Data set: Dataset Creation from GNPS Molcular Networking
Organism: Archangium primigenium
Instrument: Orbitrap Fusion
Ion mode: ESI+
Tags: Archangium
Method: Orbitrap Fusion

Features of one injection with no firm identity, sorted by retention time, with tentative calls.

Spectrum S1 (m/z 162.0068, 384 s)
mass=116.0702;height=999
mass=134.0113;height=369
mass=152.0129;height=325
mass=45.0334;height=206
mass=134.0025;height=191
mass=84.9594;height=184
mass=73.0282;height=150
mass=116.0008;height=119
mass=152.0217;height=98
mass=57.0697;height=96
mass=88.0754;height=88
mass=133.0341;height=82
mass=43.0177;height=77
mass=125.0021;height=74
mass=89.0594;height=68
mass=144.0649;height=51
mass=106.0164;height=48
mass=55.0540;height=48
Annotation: Losses from the precursor: CO to 134.0113, CH2O2 to 116.0008. Fragments with one fitting formula: 73.0282 C3H5O2+, 45.0334 C2H5O+, 43.0177 C2H3O+.

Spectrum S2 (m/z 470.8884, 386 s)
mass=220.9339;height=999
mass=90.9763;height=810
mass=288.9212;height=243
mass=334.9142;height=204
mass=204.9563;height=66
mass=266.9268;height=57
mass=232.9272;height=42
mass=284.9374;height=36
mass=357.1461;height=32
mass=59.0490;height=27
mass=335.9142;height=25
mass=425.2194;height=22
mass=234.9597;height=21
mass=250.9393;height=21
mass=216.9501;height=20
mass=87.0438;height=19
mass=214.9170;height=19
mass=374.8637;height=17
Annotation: Reads as inorganic or metal-containing ion. Estimated probability 0.80.

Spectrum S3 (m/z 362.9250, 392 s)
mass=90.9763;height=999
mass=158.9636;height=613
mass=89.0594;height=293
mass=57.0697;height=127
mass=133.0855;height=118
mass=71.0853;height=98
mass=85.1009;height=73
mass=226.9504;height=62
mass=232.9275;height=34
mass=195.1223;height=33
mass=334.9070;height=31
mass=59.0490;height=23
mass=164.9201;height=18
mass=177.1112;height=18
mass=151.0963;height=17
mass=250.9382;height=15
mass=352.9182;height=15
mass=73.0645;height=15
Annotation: Probably not a sample metabolite as such: salt cluster ion, C5H5O10Na6+. Estimated probability 0.94.

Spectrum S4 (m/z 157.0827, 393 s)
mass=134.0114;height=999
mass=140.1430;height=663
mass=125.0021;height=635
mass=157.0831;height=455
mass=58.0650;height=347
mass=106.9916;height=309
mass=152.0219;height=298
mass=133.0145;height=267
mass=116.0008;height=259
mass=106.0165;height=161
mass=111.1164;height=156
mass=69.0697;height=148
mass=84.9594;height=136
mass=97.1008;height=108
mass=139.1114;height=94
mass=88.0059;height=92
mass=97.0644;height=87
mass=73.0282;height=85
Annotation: Ion formula probably C6H14NaO3+. This spectrum alone may not be enough to confirm it. Some main peaks are unassigned, so the spectrum may be mixed.

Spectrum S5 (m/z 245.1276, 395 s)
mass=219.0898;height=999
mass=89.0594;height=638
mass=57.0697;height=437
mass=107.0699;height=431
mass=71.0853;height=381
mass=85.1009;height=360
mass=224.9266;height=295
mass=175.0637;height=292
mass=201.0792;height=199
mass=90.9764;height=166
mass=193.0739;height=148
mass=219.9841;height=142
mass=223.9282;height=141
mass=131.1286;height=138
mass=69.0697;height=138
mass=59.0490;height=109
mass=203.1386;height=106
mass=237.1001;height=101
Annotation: Fragments with one fitting formula: 131.1286 C5H15N4+, 107.0699 C4H11O3+, 89.0594 C4H9O2+, 85.1009 C6H13+, 71.0853 C5H11+, 69.0697 C5H9+, 59.0490 C3H7O+, 57.0697 C4H9+. Commonly read as 89.0594 (polyethylene glycol unit), though other structures fit.

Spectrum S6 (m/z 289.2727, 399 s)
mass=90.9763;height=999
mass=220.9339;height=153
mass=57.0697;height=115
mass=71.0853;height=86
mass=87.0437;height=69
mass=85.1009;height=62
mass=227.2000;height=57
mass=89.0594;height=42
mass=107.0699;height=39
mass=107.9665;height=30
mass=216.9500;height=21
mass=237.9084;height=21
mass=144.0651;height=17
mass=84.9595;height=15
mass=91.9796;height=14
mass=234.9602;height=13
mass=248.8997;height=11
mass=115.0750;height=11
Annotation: Ion C17H37O3+, likely [M+H]+ of C17H36O3; structure open. Some main peaks are unassigned, so the spectrum may be mixed.

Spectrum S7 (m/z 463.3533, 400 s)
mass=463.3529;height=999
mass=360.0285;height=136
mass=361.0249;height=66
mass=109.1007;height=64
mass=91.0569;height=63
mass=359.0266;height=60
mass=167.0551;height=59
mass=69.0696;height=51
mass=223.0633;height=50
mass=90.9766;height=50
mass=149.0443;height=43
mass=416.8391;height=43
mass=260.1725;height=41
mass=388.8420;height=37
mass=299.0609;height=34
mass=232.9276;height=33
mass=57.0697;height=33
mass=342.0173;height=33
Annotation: Fragments with one fitting formula: 149.0443 C5H9O5+, 109.1007 C8H13+, 69.0696 C5H9+, 57.0697 C4H9+.

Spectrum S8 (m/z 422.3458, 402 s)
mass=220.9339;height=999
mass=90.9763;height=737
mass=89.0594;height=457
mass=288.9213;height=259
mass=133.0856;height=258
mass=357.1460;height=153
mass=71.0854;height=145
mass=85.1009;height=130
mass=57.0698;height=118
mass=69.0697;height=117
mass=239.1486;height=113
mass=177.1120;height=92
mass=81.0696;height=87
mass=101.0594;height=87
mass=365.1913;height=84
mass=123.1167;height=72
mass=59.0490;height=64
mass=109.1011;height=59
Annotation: Ion formula probably C22H48NO6+. This spectrum alone may not be enough to confirm it. Some main peaks are unassigned, so the spectrum may be mixed.

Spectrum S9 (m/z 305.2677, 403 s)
mass=90.9763;height=999
mass=89.0594;height=871
mass=57.0697;height=652 = C4H9+
mass=71.0853;height=592 = C5H11+
mass=85.1009;height=495 = C6H13+
mass=111.1166;height=323 = C8H15+
mass=87.0437;height=262 = C4H7O2+
mass=107.9665;height=255
mass=151.0959;height=228 = C6H15O4+
mass=199.1690;height=214
mass=107.0700;height=188 = C4H11O3+
mass=227.1998;height=160 = C14H27O2+ (loss of C3H10O2)
mass=69.0698;height=155 = C5H9+
mass=106.9503;height=142
mass=282.9044;height=114
mass=232.9274;height=112
mass=253.8803;height=108
mass=84.9595;height=103
Annotation: Ion C17H37O4+, likely [M+H]+ of C17H36O4; structure open. Likely class: Organooxygen compounds. Estimated probability 0.89.
Candidates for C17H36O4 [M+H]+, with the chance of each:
- 0.30 2-[2-(2-undecoxyethoxy)ethoxy]ethanol, CCCCCCCCCCCOCCOCCOCCO
- 0.70 something else

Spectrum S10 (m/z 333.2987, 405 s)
mass=227.1999;height=999
mass=57.0697;height=652 = C4H9+
mass=89.0593;height=598
mass=71.0853;height=547 = C5H11+
mass=85.1008;height=405 = C6H13+
mass=87.0437;height=283 = C4H7O2+
mass=151.0960;height=151 = C6H15O4+
mass=73.0282;height=139 = C3H5O2+
mass=133.0854;height=127
mass=90.9762;height=112
mass=228.2032;height=84
mass=216.9499;height=73
mass=84.9595;height=69
mass=234.9603;height=69
mass=81.0696;height=55 = C6H9+
mass=69.0696;height=53 = C5H9+
mass=232.9264;height=52
mass=107.0701;height=45 = C4H11O3+
Annotation: The ion is C19H41O4+. Likely class: Organooxygen compounds. Estimated probability 0.98.

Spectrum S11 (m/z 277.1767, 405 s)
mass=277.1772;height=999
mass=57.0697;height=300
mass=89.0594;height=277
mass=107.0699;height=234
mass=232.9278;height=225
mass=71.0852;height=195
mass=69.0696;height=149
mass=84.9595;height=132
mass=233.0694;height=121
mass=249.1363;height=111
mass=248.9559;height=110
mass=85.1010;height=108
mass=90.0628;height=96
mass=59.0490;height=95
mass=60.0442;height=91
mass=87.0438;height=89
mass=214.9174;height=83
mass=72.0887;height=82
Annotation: Fragments with one fitting formula: 107.0699 C4H11O3+, 89.0594 C4H9O2+, 87.0438 C4H7O2+, 85.1010 C6H13+, 71.0852 C5H11+, 69.0696 C5H9+, 60.0442 C2H6NO+, 59.0490 C3H7O+, 57.0697 C4H9+. Commonly read as 89.0594 (polyethylene glycol unit), though other structures fit.

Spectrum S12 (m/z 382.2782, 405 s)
mass=87.0437;height=999 = C4H7O2+
mass=59.0489;height=141 = C3H7O+
mass=89.0593;height=124 = C4H9O2+
mass=171.1374;height=90 = C10H19O2+
mass=101.0594;height=67 = C5H9O2+
mass=117.0905;height=50 = C6H13O2+
mass=133.0856;height=48 = C6H13O3+
mass=57.0697;height=45 = C4H9+
mass=71.0853;height=39
mass=69.0696;height=37
mass=195.1221;height=32
mass=90.0628;height=32
mass=88.0470;height=29
mass=90.9762;height=28
mass=354.9030;height=26
mass=115.0750;height=24
mass=196.1251;height=23
mass=73.0281;height=22
Annotation: Ion C18H40NO7+, likely [M+NH4]+ of C18H36O7; structure open. Estimated probability 0.89.

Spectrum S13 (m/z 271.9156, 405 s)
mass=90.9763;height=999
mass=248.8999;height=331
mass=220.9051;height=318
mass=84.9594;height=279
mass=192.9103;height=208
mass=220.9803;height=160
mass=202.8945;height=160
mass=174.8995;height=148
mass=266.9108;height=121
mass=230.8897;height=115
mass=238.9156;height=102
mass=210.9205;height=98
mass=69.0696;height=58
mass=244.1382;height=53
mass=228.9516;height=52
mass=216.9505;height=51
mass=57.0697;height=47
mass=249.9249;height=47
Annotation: Reads as inorganic or metal-containing ion. Estimated probability 0.80.

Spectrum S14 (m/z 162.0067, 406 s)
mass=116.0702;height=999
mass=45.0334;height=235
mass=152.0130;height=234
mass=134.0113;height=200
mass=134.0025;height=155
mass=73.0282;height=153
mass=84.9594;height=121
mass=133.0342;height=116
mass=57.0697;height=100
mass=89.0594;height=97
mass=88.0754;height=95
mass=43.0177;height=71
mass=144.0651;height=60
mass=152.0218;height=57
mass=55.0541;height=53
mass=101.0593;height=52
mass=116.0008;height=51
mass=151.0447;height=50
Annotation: Losses from the precursor: CO to 134.0113. Fragments with one fitting formula: 73.0282 C3H5O2+, 45.0334 C2H5O+, 43.0177 C2H3O+.

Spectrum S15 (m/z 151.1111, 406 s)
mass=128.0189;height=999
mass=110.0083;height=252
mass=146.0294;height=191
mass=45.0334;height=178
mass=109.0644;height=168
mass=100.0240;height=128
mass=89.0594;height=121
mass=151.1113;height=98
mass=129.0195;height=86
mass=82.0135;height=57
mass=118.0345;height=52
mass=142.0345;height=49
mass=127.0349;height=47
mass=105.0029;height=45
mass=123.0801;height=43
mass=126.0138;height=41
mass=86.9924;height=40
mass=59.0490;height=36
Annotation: The ion is C10H15O+. Some main peaks are unassigned, so the spectrum may be mixed.

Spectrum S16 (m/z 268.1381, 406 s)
mass=73.0282;height=999 = C3H5O2+
mass=218.9831;height=525
mass=89.0594;height=307 = C4H9O2+
mass=195.1221;height=222 = C8H19O5+ (loss of C2H3NO2)
mass=98.9838;height=187
mass=133.0855;height=187 = C6H13O3+
mass=200.9725;height=112
mass=221.9816;height=86
mass=245.9934;height=78
mass=69.0697;height=77 = C5H9+
mass=191.1428;height=75
mass=244.9548;height=70
mass=59.0489;height=66 = C3H7O+
mass=220.9794;height=58
mass=109.1007;height=57 = C8H13+
mass=233.1530;height=56
mass=95.0852;height=55 = C7H11+
mass=121.1007;height=54 = C9H13+
Annotation: Ion C10H22NO7+, likely [M+NH4]+ of C10H18O7; structure open. Estimated probability 0.72.

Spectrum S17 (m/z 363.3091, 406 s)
mass=89.0594;height=999
mass=57.0697;height=458 = C4H9+
mass=133.0854;height=373
mass=90.9763;height=347
mass=71.0853;height=324 = C5H11+
mass=74.0961;height=310
mass=151.0962;height=308 = C6H15O4+
mass=85.1008;height=222 = C6H13+
mass=158.9635;height=164
mass=59.0490;height=89 = C3H7O+
mass=107.0700;height=88 = C4H11O3+
mass=195.1222;height=88 = C8H19O5+
mass=334.9066;height=70
mass=84.9595;height=69
mass=216.9501;height=59
mass=232.9285;height=51
mass=177.1118;height=49
mass=352.9176;height=47
Annotation: Tentatively 2-[2-[2-[2-(5-methylundecoxy)ethoxy]ethoxy]ethoxy]ethanol, CCCCCCC(C)CCCCOCCOCCOCCOCCO or a related isomer (C20H42O5, [M+H]+). Likely class: Organooxygen compounds. Estimated probability 0.52.
Candidates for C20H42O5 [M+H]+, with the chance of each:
- 0.30 3,6,9,12-Tetraoxatetracosan-1-ol, CCCCCCCCCCCCOCCOCCOCCOCCO
- 0.07 2-[2-[2-[2-(3-methylundecoxy)ethoxy]ethoxy]ethoxy]ethanol, CCCCCCCCC(C)CCOCCOCCOCCOCCO
- 0.06 2-[2-[2-[2-(5-methylundecoxy)ethoxy]ethoxy]ethoxy]ethanol, CCCCCCC(C)CCCCOCCOCCOCCOCCO
- 0.03 2-[2-[2-[2-(4-methylundecoxy)ethoxy]ethoxy]ethoxy]ethanol, CCCCCCCC(C)CCCOCCOCCOCCOCCO
- 0.54 something else

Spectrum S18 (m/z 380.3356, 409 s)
mass=89.0593;height=999
mass=133.0855;height=488
mass=195.1220;height=426 = C8H19O5+
mass=57.0697;height=278 = C4H9+
mass=71.0853;height=256 = C5H11+
mass=85.1008;height=212 = C6H13+
mass=335.2785;height=161 = C18H39O5+ (loss of C2H7N)
mass=177.1115;height=118
mass=59.0489;height=99 = C3H7O+
mass=101.0592;height=87 = C5H9O2+
mass=107.0698;height=84 = C4H11O3+
mass=151.0959;height=74 = C6H15O4+
mass=90.9762;height=66
mass=87.0437;height=45 = C4H7O2+
mass=363.3083;height=44 = C20H43O5+ (loss of NH3)
mass=99.1165;height=40 = C7H15+
mass=284.9737;height=38
mass=73.0646;height=36
Annotation: Likely 3,6,9,12-Tetraoxatetracosan-1-ol, CCCCCCCCCCCCOCCOCCOCCOCCO or a close isomer (C20H42O5, [M+NH4]+). Likely class: Organooxygen compounds. Estimated probability 0.78.
Candidates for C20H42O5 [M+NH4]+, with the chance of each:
- 0.78 3,6,9,12-Tetraoxatetracosan-1-ol, CCCCCCCCCCCCOCCOCCOCCOCCO
- 0.05 2-[2-[2-[2-(5-methylundecoxy)ethoxy]ethoxy]ethoxy]ethanol, CCCCCCC(C)CCCCOCCOCCOCCOCCO
- 0.17 something else

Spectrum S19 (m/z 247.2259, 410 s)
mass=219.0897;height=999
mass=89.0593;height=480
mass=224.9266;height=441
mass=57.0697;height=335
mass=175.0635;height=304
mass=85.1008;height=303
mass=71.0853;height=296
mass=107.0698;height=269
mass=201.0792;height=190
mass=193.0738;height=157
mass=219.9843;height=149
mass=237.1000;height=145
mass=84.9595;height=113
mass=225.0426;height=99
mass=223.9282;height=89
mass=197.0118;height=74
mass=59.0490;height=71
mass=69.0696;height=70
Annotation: Ion formula probably C14H31O3+. This spectrum alone may not be enough to confirm it.

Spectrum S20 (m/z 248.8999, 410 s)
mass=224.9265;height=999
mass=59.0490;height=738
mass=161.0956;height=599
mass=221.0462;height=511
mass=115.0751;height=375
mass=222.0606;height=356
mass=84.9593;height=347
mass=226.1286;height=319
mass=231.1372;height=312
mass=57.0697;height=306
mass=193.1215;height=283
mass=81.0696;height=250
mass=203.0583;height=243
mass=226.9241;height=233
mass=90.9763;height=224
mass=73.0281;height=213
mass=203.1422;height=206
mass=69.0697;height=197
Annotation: No annotation.

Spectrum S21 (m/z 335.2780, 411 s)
mass=89.0594;height=999
mass=90.9763;height=489
mass=151.0961;height=355 = C6H15O4+
mass=71.0853;height=286 = C5H11+
mass=133.0855;height=282
mass=57.0697;height=277 = C4H9+
mass=85.1009;height=239 = C6H13+
mass=87.0437;height=97 = C4H7O2+
mass=59.0490;height=66 = C3H7O+
mass=107.0698;height=64 = C4H11O3+
mass=73.0282;height=56 = C3H5O2+
mass=195.1219;height=40
mass=99.1164;height=35
mass=228.2036;height=30
mass=73.0646;height=28
mass=319.2832;height=27
mass=97.1008;height=24
mass=115.0753;height=22
Annotation: Tentatively 2-[2-[2-(2-decoxyethoxy)ethoxy]ethoxy]ethanol, CCCCCCCCCCOCCOCCOCCOCCO or a related isomer (C18H38O5, [M+H]+). Likely class: Organooxygen compounds. Estimated probability 0.66.
Candidates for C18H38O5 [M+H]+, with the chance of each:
- 0.66 2-[2-[2-(2-decoxyethoxy)ethoxy]ethoxy]ethanol, CCCCCCCCCCOCCOCCOCCOCCO
- 0.34 something else

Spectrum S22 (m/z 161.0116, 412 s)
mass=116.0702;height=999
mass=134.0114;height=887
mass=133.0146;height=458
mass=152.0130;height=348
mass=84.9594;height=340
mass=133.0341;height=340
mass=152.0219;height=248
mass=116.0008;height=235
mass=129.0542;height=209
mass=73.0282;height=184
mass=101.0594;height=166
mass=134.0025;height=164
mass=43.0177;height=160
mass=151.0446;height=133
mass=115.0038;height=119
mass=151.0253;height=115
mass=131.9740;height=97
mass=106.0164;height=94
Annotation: Fragments with one fitting formula: 73.0282 C3H5O2+, 43.0177 C2H3O+.

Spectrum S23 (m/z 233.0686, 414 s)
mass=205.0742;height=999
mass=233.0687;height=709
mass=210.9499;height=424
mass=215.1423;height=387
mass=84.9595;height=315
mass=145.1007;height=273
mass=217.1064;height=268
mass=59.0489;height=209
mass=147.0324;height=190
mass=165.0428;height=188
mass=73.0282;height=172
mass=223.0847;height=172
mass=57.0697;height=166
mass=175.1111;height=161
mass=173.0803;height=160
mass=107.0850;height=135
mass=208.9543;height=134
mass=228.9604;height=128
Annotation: Losses from the precursor: CO to 205.0742. Fragments with one fitting formula: 73.0282 C3H5O2+, 59.0489 C3H7O+, 57.0697 C4H9+.

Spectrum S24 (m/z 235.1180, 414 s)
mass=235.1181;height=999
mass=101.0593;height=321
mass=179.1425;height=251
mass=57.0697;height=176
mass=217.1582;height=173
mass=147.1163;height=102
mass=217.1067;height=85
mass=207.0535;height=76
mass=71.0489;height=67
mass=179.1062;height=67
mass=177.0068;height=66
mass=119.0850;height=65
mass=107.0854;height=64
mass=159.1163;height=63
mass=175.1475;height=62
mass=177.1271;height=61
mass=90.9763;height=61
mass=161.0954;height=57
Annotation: Ion formula probably C11H15N4O2+. This spectrum alone may not be enough to confirm it.

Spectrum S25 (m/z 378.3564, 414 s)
mass=101.0594;height=999 = C5H9O2+
mass=89.0594;height=677
mass=74.0962;height=614
mass=57.0697;height=576 = C4H9+
mass=73.0282;height=531 = C3H5O2+
mass=71.0854;height=460 = C5H11+
mass=350.8833;height=451
mass=227.2002;height=385
mass=151.0958;height=368 = C6H15O4+
mass=85.1008;height=305 = C6H13+
mass=133.0857;height=242
mass=90.9765;height=207
mass=368.8942;height=187
mass=228.2034;height=185
mass=277.0959;height=167
mass=106.9502;height=164
mass=59.0490;height=148 = C3H7O+
mass=87.0438;height=147 = C4H7O2+
Annotation: Ion formula probably C21H48NO4+. Estimated probability 0.78.
